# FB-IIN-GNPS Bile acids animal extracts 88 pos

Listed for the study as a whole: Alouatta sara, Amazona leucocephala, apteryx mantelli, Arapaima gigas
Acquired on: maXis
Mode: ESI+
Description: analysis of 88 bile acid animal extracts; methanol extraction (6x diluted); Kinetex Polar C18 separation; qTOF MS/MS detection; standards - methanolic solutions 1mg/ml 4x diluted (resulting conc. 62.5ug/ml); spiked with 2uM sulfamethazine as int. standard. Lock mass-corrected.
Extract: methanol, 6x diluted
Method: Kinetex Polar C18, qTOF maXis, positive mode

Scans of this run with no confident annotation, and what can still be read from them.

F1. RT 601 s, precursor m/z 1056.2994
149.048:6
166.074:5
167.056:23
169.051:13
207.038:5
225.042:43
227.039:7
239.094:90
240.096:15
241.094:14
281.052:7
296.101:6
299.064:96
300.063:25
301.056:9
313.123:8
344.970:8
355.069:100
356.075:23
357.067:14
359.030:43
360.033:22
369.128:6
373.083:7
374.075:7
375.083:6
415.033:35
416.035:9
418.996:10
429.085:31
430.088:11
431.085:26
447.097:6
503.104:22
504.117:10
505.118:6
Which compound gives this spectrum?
Likely siloxane background ion. (p = 0.95)

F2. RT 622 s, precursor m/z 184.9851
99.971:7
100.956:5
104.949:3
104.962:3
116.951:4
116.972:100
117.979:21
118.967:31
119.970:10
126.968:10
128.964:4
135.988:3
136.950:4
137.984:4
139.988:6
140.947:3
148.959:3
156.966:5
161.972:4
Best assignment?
Likely inorganic or metal-containing ion. (p = 0.80)

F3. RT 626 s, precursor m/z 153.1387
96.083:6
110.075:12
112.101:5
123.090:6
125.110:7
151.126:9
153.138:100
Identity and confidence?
The ion is C9H17N2+. This scan alone may not settle the call.

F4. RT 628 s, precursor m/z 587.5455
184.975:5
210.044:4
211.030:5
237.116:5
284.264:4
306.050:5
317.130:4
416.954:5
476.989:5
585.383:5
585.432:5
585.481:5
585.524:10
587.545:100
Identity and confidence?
Tentative composition C36H72N2NaO2+. This ion alone may not settle the call.

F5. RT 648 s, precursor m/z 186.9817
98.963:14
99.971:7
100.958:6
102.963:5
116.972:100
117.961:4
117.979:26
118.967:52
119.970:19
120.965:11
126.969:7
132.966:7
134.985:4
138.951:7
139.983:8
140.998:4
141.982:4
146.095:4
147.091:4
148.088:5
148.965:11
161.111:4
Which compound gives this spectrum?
Likely inorganic or metal-containing ion. (p = 0.80)

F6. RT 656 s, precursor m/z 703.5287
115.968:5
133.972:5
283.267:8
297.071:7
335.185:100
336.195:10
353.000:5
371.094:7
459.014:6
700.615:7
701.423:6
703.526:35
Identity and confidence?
Formula candidates: C38H75N2O7S+ (score 0.62, explains 71%). If C38H75N2O7S+: assigned ions: 336.195 C22H26NO2+, 335.185 C19H27O5+, 133.972 C2NO6+.

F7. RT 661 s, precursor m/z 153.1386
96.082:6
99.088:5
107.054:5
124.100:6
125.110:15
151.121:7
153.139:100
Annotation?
The ion is C9H17N2+.

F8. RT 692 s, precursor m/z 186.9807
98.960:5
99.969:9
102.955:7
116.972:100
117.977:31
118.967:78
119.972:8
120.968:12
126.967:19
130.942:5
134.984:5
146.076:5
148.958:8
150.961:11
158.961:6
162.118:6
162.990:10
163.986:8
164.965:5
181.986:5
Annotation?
Likely inorganic or metal-containing ion. (p = 0.80)

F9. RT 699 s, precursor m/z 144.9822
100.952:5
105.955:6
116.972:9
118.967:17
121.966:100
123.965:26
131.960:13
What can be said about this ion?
Likely inorganic or metal-containing ion. (p = 0.80)

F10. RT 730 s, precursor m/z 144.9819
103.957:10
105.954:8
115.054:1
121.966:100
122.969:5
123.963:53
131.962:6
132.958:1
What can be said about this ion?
Likely inorganic or metal-containing ion. (p = 0.80)

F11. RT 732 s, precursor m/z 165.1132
107.058:9
108.081:7 "C7H10N+ (CH3N3 lost)"
109.090:5
110.057:4
120.083:10
121.086:6
122.072:5 "C6H8N3+ (C2H5N lost)"
123.079:13 "C6H9N3+•"
124.088:100 "C6H10N3+ (C2H3N lost)"
125.085:15
132.070:5
133.073:5
135.104:7
136.110:8
146.073:4
147.090:21
148.086:45 "C8H10N3+ (NH3 lost)"
148.116:6
149.090:5
150.105:5
151.110:4
163.082:4
163.103:6
163.126:8
Annotation?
Tentative composition C8H13N4+. (p = 0.84)

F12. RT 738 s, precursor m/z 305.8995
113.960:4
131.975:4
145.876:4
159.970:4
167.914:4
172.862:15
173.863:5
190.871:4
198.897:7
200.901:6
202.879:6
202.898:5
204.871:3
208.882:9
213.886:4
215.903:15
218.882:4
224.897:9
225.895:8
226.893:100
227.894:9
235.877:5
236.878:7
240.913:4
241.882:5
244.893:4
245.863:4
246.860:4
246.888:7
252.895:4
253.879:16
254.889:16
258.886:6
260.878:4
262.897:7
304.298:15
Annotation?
Likely inorganic or metal-containing ion. (p = 0.65)

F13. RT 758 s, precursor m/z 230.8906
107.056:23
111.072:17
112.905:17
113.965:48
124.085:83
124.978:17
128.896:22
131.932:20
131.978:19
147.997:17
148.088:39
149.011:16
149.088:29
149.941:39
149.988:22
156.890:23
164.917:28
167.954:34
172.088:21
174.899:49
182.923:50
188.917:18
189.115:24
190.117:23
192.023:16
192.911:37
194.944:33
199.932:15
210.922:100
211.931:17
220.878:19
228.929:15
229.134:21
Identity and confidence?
Likely inorganic or metal-containing ion. (p = 0.65)

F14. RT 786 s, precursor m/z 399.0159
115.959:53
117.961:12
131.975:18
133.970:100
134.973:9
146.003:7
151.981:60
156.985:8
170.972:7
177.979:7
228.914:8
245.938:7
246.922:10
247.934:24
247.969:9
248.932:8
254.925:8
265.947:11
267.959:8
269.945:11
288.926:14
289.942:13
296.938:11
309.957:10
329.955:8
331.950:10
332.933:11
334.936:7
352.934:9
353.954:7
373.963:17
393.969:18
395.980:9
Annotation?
Likely inorganic or metal-containing ion. (p = 0.65)
